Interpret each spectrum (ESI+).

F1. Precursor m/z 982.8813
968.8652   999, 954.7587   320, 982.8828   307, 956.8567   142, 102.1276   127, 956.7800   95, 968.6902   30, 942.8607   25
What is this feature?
Ion formula probably C63H116NO6+. Estimated probability 0.64. tR 10.3 min.
Fragment ions: m/z 968.8652 C62H114NO6+ | m/z 982.8828 C63H116NO6+ precursor

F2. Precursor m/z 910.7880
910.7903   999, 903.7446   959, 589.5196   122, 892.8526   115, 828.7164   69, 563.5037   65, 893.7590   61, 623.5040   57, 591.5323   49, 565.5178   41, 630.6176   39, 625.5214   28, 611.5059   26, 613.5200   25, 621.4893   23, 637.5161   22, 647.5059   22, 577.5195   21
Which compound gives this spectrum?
Ion formula C58H104NO6+; adduct and structure open. tR 10.3 min.

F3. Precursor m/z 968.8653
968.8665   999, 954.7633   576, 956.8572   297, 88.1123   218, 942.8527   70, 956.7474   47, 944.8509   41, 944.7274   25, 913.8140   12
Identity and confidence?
Ion formula probably C62H114NO6+. Estimated probability 0.74. tR 10.2 min.
Fragment ions: m/z 942.8527 C60H112NO6+ | m/z 968.8665 C62H114NO6+ precursor

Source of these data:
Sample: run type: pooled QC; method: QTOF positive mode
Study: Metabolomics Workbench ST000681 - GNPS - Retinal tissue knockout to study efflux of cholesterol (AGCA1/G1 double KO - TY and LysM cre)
